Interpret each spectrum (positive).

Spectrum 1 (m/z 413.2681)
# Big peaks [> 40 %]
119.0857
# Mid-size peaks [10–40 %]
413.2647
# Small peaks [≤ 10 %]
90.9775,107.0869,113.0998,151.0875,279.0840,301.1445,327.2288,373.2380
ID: C24H38NaO4+; most likely C24H38O4 as [M+Na]+. No structure assigned. Class: Benzene and substituted derivatives. Estimated probability 0.87. tR 8.3 min.
Structure candidates for C24H38O4 [M+Na]+, most likely first: Bis(2-ethylhexyl) terephthalate, CCCCC(CC)COC(=O)c1ccc(C(=O)OCC(CC)CCCC)cc1: 0.30; dioctyl benzene-1,4-dicarboxylate, CCCCCCCCOC(=O)c1ccc(C(=O)OCCCCCCCC)cc1: 0.14; bis(2-ethylhexyl) benzene-1,3-dicarboxylate, CCCCC(CC)COC(=O)c1cccc(C(=O)OCC(CC)CCCC)c1: 0.04; something else: 0.52
Annotated peaks: m/z 413.2647 precursor; m/z 327.2288 C20H32NaO2+; m/z 119.0857 C9H11+

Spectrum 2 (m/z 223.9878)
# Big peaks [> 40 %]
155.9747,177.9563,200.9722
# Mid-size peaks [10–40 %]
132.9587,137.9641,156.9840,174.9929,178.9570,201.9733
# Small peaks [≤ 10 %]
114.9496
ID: Likely inorganic or metal-containing ion. Estimated probability 0.80. tR 8.4 min.

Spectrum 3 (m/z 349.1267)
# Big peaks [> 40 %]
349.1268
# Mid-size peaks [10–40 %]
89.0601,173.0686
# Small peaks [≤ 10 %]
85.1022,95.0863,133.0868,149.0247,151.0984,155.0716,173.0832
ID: By mass alone: 95.0863 C7H11+, 89.0601 C4H9O2+, 85.1022 C6H13+. Possible markers: 89.0601 (polyethylene glycol unit). tR 8.4 min.

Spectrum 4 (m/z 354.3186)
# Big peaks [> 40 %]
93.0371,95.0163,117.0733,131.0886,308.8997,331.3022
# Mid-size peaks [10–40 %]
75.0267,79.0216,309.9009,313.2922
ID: Not annotated. tR 8.4 min.

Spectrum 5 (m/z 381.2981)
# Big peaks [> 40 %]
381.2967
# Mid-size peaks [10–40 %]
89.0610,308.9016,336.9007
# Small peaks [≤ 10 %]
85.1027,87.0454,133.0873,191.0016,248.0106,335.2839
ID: Tentative composition C21H42NaO4+. tR 8.4 min.

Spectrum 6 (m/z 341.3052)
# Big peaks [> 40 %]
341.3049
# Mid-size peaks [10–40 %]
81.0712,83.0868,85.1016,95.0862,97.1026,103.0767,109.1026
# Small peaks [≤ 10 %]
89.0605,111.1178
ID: A weak lead: MG 18:0, C21H42O4, [M+H-H2O]+. Estimated probability 0.69. tR 8.5 min.
Annotated peaks: m/z 341.3049 precursor; m/z 111.1178 C8H15+; m/z 109.1026 C8H13+; m/z 103.0767 C5H11O2+; m/z 97.1026 C7H13+; m/z 95.0862 C7H11+; m/z 85.1016 C6H13+; m/z 83.0868 C6H11+; m/z 81.0712 C6H9+

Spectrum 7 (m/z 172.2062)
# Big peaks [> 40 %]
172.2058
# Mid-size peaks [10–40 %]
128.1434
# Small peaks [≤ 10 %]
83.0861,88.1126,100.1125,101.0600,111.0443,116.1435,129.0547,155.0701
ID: C11H26N+; most likely C11H25N as [M+H]+. No structure assigned. A better scan would help confirm this. Estimated probability 0.78. tR 8.5 min.
Annotated peaks: m/z 172.2058 precursor; m/z 128.1434 C8H18N+; m/z 116.1435 C7H18N+; m/z 100.1125 C6H14N+; m/z 88.1126 C5H14N+; m/z 83.0861 C6H11+

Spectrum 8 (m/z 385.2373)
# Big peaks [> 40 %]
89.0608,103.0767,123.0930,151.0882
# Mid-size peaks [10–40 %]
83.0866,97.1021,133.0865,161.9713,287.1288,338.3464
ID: C22H34NaO4+; most likely C22H34O4 as [M+Na]+. No structure assigned. A better scan would help confirm this. Estimated probability 0.74. tR 8.6 min.
Structure candidates for C22H34O4 [M+Na]+, most likely first: Diheptyl phthalate, CCCCCCCOC(=O)c1ccccc1C(=O)OCCCCCCC: 0.08; diheptyl benzene-1,4-dicarboxylate, CCCCCCCOC(=O)c1ccc(C(=O)OCCCCCCC)cc1: 0.06; Diisoheptyl phthalate, CC(C)CCCCOC(=O)c1ccccc1C(=O)OCCCCC(C)C: 0.03; something else: 0.83
Annotated peaks: m/z 287.1288 C15H20NaO4+; m/z 103.0767 C5H11O2+; m/z 97.1021 C7H13+; m/z 83.0866 C6H11+

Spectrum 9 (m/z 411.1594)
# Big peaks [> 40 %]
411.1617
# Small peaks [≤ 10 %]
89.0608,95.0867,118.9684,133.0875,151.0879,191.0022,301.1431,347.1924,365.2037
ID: Tentative composition C18H28NaO9+. This ion alone may not settle the call. tR 8.6 min.

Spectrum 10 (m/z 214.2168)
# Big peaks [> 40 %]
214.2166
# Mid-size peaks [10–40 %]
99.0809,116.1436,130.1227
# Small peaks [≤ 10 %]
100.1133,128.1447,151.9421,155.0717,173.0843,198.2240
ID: C13H28NO+; most likely C13H27NO as [M+H]+. No structure assigned. A better scan would help confirm this. Estimated probability 0.91. tR 8.7 min.
Annotated peaks: m/z 214.2166 precursor; m/z 130.1227 C7H16NO+; m/z 128.1447 C8H18N+; m/z 116.1436 C7H18N+; m/z 100.1133 C6H14N+; m/z 99.0809 C6H11O+

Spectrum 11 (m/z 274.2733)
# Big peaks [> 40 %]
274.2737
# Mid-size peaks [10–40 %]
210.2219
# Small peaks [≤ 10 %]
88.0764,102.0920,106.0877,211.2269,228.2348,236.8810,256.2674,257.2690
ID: Ion formula C16H36NO2+; adduct and structure open. A better scan would help confirm this. Estimated probability 0.92. tR 8.7 min.
Annotated peaks: m/z 274.2737 precursor; m/z 228.2348 C14H30NO+; m/z 210.2219 C14H28N+

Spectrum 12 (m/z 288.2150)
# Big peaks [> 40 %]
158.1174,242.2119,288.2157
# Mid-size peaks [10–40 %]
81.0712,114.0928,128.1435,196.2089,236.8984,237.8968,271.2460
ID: Tentative formulas, best first: C15H30NO4+ 0.56. Top candidate: [M+H]+ of C15H29NO4. Under C15H30NO4+: peaks explained: 242.2119 C14H28NO2+, 158.1174 C8H16NO2+, 128.1435 C8H18N+, 114.0928 C6H12NO+, 81.0712 C6H9+. Neutral losses: CH2O2 to 242.2119. tR 8.8 min.

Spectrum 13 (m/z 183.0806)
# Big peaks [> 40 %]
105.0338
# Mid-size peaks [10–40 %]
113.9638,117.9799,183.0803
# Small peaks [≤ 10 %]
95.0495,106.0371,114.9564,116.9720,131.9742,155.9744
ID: [M+H]+ of C13H10O, probably Benzophenone, O=C(c1ccccc1)c1ccccc1. Estimated probability 0.78. tR 8.8 min.
Structure candidates for C13H10O [M+H]+, most likely first: Benzophenone, O=C(c1ccccc1)c1ccccc1: 0.78; something else: 0.22
Annotated peaks: m/z 183.0803 precursor; m/z 105.0338 C7H5O+ benzoyl; m/z 95.0495 C6H7O+

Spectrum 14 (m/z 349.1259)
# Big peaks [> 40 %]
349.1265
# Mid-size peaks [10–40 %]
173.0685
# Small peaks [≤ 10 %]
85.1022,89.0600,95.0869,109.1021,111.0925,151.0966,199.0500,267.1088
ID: Tentative formulas, best first: C13H21N2O9+ 0.26. By mass alone: 111.0925 C6H11N2+, 109.1021 C8H13+, 95.0869 C7H11+, 89.0600 C4H9O2+, 85.1022 C6H13+. Possible markers: 89.0600 (polyethylene glycol unit). tR 8.9 min.

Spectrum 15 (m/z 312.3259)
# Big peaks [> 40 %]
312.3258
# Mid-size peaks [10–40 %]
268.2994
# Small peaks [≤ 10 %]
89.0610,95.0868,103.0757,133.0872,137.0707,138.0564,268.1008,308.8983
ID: C20H42NO+; most likely C20H41NO as [M+H]+. No structure assigned. tR 8.9 min.

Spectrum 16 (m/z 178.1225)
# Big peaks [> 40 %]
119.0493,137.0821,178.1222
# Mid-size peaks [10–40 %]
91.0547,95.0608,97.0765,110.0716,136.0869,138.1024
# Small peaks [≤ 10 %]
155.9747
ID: Tentative composition C11H16NO+. A better scan would help confirm this. tR 8.9 min.

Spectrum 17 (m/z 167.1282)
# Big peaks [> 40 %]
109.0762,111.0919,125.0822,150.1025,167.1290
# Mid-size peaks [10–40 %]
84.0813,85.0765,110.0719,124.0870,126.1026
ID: C8H15N4+; most likely C8H14N4 as [M+H]+. No structure assigned. Estimated probability 0.85. tR 8.9 min.
Annotated peaks: m/z 167.1290 precursor; m/z 150.1025 C8H12N3+; m/z 126.1026 C6H12N3+; m/z 125.0822 C5H9N4+; m/z 124.0870 C6H10N3+; m/z 111.0919 C6H11N2+; m/z 110.0719 C5H8N3+; m/z 109.0762 C6H9N2+; m/z 85.0765 C4H9N2+; m/z 84.0813 C5H10N+

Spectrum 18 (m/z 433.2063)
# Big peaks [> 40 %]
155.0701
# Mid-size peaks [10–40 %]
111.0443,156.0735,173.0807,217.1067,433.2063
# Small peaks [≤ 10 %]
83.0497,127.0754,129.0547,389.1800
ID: Tentatively 1,4,7,14,17,20-hexaoxacyclohexacosane-8,13,21,26-tetrone, O=C1CCCCC(=O)OCCOCCOC(=O)CCCCC(=O)OCCOCCO1 (C20H32O10, [M+H]+). Estimated probability 0.67. tR 8.9 min.
Structure candidates for C20H32O10 [M+H]+, most likely first: 1,4,7,14,17,20-hexaoxacyclohexacosane-8,13,21,26-tetrone, O=C1CCCCC(=O)OCCOCCOC(=O)CCCCC(=O)OCCOCCO1: 0.67; something else: 0.33
Annotated peaks: m/z 433.2063 precursor; m/z 389.1800 C18H29O9+; m/z 217.1067 C10H17O5+; m/z 173.0807 C8H13O4+; m/z 155.0701 C8H11O3+; m/z 129.0547 C6H9O3+; m/z 127.0754 C7H11O2+; m/z 111.0443 C6H7O2+; m/z 83.0497 C5H7O+

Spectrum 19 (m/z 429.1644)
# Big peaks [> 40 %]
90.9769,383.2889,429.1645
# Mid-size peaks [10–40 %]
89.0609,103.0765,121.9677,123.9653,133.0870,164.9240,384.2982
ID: By mass alone: 89.0609 C4H9O2+. Possible markers: 89.0609 (polyethylene glycol unit). tR 8.9 min.

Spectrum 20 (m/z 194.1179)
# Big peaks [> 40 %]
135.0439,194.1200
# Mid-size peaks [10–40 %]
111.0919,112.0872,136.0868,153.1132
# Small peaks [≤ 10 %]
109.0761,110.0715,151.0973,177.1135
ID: Ion formula C11H16NO2+; adduct and structure open. A better scan would help confirm this. Estimated probability 0.97. tR 9.0 min.
Annotated peaks: m/z 194.1200 precursor; m/z 135.0439 C8H7O2+

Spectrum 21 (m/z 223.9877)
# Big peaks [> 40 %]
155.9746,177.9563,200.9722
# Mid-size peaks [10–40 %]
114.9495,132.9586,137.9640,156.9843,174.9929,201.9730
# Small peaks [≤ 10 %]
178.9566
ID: Likely inorganic or metal-containing ion. Estimated probability 0.80. tR 9.0 min.

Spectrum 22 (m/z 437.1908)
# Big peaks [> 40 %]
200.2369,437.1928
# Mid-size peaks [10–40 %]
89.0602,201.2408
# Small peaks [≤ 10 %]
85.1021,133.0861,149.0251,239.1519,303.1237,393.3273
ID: By mass alone: 89.0602 C4H9O2+, 85.1021 C6H13+. Possible markers: 89.0602 (polyethylene glycol unit). tR 9.0 min.

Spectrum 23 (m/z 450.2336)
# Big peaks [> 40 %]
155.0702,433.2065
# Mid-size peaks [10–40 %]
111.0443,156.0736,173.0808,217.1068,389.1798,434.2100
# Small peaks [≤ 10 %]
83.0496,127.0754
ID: [M+NH4]+ of C20H32O10, probably 1,4,7,14,17,20-hexaoxacyclohexacosane-8,13,21,26-tetrone, O=C1CCCCC(=O)OCCOCCOC(=O)CCCCC(=O)OCCOCCO1. Estimated probability 0.74. tR 9.0 min.
Structure candidates for C20H32O10 [M+NH4]+, most likely first: 1,4,7,14,17,20-hexaoxacyclohexacosane-8,13,21,26-tetrone, O=C1CCCCC(=O)OCCOCCOC(=O)CCCCC(=O)OCCOCCO1: 0.74; something else: 0.26
Annotated peaks: m/z 433.2065 C20H33O10+; m/z 389.1798 C18H29O9+; m/z 217.1068 C10H17O5+; m/z 173.0808 C8H13O4+; m/z 155.0702 C8H11O3+; m/z 111.0443 C6H7O2+; m/z 83.0496 C5H7O+

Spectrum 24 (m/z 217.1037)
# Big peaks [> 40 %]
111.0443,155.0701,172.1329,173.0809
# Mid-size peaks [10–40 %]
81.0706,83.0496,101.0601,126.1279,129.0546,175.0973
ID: By mass alone: 81.0706 C6H9+. tR 9.0 min.

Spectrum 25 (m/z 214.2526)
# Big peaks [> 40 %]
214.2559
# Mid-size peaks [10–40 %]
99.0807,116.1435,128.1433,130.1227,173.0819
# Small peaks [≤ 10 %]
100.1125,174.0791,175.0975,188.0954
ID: Tentative composition C14H32N+. A better scan would help confirm this. tR 9.0 min.

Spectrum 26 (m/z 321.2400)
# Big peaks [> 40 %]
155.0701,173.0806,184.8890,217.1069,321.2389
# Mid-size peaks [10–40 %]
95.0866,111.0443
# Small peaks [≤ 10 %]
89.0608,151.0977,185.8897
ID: Tentative composition C18H34NaO3+. A better scan would help confirm this. tR 9.1 min.

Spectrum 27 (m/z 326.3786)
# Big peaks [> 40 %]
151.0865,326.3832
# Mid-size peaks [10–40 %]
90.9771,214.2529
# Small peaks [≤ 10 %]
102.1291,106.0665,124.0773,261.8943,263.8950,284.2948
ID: By mass alone: 102.1291 C6H16N+. tR 9.1 min.

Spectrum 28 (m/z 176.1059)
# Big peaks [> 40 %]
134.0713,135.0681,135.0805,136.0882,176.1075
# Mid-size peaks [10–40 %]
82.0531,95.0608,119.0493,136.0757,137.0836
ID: Tentative composition C11H14NO+. A better scan would help confirm this. Estimated probability 0.87. tR 9.2 min.
Annotated peaks: m/z 176.1075 precursor; m/z 136.0757 C8H10NO+; m/z 135.0805 C9H11O+; m/z 119.0493 C8H7O+

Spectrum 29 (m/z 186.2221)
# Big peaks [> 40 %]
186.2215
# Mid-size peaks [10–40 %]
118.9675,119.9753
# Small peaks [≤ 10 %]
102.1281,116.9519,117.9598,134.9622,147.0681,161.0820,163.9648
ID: Ion formula C12H28N+; adduct and structure open. Possibly formed in the source. tR 9.2 min.

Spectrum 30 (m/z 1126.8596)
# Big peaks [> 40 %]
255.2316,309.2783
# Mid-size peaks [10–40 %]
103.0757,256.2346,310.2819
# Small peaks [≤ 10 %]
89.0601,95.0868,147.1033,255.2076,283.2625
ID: By mass alone: 95.0868 C7H11+, 89.0601 C4H9O2+. tR 9.2 min.

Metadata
Instrument: Q Exactive
Study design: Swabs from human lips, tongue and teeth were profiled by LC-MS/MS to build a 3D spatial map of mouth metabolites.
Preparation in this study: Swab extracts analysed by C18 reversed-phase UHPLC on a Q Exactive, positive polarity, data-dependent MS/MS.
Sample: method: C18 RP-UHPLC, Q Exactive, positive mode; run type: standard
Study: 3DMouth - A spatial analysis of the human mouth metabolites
